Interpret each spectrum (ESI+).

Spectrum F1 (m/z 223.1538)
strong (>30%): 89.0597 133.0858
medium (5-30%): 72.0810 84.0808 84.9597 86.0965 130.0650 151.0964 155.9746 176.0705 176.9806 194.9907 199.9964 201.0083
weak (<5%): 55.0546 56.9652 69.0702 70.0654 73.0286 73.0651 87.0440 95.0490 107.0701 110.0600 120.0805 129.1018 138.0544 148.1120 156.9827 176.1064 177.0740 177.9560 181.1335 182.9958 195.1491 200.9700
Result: Low-mass fragments fit 151.0964 C6H15O4+, 89.0597 C4H9O2+, 86.0965 C5H12N+, 84.0808 C5H10N+, 72.0810 C4H10N+. Often a marker: 89.0597 (polyethylene glycol unit); isomers are possible. tR 2.0 min.

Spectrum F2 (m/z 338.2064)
strong (>30%): 87.0441 [C4H7O2+] 103.0389 [C4H7O3+] 120.0655 [C4H10NO3+] 123.0916 [C7H11N2+] 315.8841 338.2071 [precursor]
medium (5-30%): 56.0498 [C3H6N+] 59.0496 [C3H7O+] 69.0703 [C5H9+] 70.0655 [C4H8N+] 72.0809 [C4H10N+] 73.0290 [C3H5O2+] 74.0601 [C3H8NO+] 84.0806 [C5H10N+] 86.0963 [C5H12N+] 89.0598 99.0437 [C5H7O2+] 102.0551 [C4H8NO2+] 109.0757 [C6H9N2+] 120.0803 [C8H10N+] 126.0913 [C7H12NO+] 129.1018 [C6H13N2O+] 133.0856 136.0752 [C8H10NO+] 147.0649 [C6H11O4+ (C11H17N3 lost)] 175.0890 291.1108 297.8735 314.8805 320.8988
weak (<5%): 75.0442 [C3H7O2+] 81.0701 [C6H9+] 104.0419 176.0709 [C10H10NO2+ (C7H18N2O2 lost)] 292.8950 319.1631
Result: Likely formula C17H27N3O4 ([M+H]+, ion C17H28N3O4+). This scan alone may not settle the call. tR 2.0 min.
Chance of each structure for C17H27N3O4 [M+H]+: 0.15 CCN(CC)CC(O)COc1cc([N+](=O)[O-])ccc1N1CCCC1; 0.85 something else

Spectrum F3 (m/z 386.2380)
strong (>30%): 70.0654 89.0596 [C4H9O2+] 103.0388 [C4H7O3+] 133.0858 147.0651 [C6H11O4+] 215.1389
medium (5-30%): 72.0811 86.0964 87.0440 [C4H7O2+] 102.0549 109.0649 [C7H9O+] 121.0858 [C5H13O3+] 131.0701 [C6H11O3+] 143.1180 175.0964 [C8H15O4+] 177.1120 [C8H17O4+] 191.0913 [C8H15O5+ (C8H21NO4 lost)] 207.1230 [C9H19O5+ (C7H17NO4 lost)] 216.1433 232.9277 235.1174 250.9379 323.1695 [C14H27O8+ (C2H9NO lost)] 340.1961 [C14H30NO8+ (C2H6O lost)] 341.1778 386.2381 [precursor]
weak (<5%): 59.0495 84.0806 99.0440 [C5H7O2+] 103.0754 [C5H11O2+] 107.0701 116.0704 130.0861 161.0439 [C6H9O5+] 163.0965 195.1220
Result: The ion is C16H36NO9+. This scan alone may not settle the call. tR 2.0 min.

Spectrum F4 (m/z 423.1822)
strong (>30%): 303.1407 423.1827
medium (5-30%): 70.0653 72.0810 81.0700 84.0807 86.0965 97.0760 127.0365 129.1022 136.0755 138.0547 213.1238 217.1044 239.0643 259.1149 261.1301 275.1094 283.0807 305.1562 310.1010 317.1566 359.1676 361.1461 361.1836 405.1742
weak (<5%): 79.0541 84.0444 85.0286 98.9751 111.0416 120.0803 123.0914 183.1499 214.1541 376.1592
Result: Mass differences fit CH2O2 + H2O to 359.1676, C6H10O5 to 261.1301. Low-mass fragments fit 138.0547 C7H8NO2+, 136.0755 C8H10NO+, 129.1022 C6H13N2O+, 123.0914 C7H11N2+, 120.0803 C8H10N+, 97.0760 C5H9N2+, 86.0965 C5H12N+, 85.0286 C4H5O2+, 84.0807 C5H10N+, 84.0444 C4H6NO+, 81.0700 C6H9+, 79.0541 C6H7+, 72.0810 C4H10N+, 70.0653 C4H8N+. Often a marker: 136.0755 (tyrosine immonium), 86.0965 (leucine or isoleucine immonium), 84.0807 (lysine or pipecolate immonium); isomers are possible. tR 2.0 min.

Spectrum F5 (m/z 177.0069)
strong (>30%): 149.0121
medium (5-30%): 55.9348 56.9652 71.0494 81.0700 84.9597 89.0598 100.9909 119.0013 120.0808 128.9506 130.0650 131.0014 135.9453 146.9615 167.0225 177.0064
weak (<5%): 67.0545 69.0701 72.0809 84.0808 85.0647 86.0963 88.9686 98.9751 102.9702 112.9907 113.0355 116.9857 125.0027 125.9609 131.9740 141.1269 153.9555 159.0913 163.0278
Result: Likely metal adduct ion. tR 2.0 min.

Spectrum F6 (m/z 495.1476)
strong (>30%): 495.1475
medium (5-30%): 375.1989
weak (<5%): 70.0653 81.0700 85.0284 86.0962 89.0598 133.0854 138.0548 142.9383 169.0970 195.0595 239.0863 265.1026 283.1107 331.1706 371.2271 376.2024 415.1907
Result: Ion formula probably C21H28NaO12+. This scan alone may not settle the call. tR 2.0 min.

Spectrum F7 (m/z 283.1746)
strong (>30%): 89.0596 [C4H9O2+ (*CCOCCO)] 133.0858
medium (5-30%): 57.0703 [C4H9+] 69.0701 [C5H9+] 71.0858 [C5H11+] 81.0699 [C6H9+] 83.0855 [C6H11+] 95.0855 [C7H11+ (C5H16O7 lost)] 97.1011 [C7H13+ (C5H14O7 lost)] 103.0753 [C5H11O2+ (C7H16O5 lost)] 121.1011 [C9H13+ (C3H14O7 lost)] 135.1165 [C10H15+ (C2H12O7 lost)] 176.0353 177.1118 [C8H17O4+ (*CCOCCOCCOCCO)] 211.0564 239.1489 [C10H23O6+ (C2H4O lost)]
weak (<5%): 55.0546 59.0495 85.1012 [C6H13+ (C6H14O7 lost)] 87.0439 93.0698 97.0647 103.0389 107.0701 107.0854 [C8H11+ (C4H16O7 lost)] 109.1011 [C8H13+ (C4H14O7 lost)] 111.0802 125.0961 149.1324 [C11H17+ (CH10O7 lost)] 154.0223 163.0275 163.1480 189.0437 198.0488 247.2418 283.1755 [precursor]
Result: Likely Hexaethylene glycol, OCCOCCOCCOCCOCCOCCO (C12H26O7, [M+H]+). tR 2.0 min.
Chance of each structure for C12H26O7 [M+H]+: 0.82 Hexaethylene glycol, OCCOCCOCCOCCOCCOCCO; 0.18 something else

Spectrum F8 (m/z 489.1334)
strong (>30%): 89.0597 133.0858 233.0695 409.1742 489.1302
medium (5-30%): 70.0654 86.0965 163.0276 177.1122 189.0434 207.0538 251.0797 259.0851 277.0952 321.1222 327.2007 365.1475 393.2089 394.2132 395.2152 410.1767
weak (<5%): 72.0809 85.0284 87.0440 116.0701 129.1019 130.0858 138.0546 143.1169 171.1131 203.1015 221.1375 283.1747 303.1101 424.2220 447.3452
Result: Low-mass fragments fit 89.0597 C4H9O2+, 86.0965 C5H12N+, 70.0654 C4H8N+. Often a marker: 89.0597 (polyethylene glycol unit); isomers are possible. tR 2.1 min.

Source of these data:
Organism or sample type: Homo sapiens
Mass spectrometer: Q Exactive
Study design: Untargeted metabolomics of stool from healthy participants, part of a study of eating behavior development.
This injection: material: stool; extract: ethanol-water (9:1); clinical group: healthy; method: C18 RP-UHPLC, Q Exactive, positive mode
Title: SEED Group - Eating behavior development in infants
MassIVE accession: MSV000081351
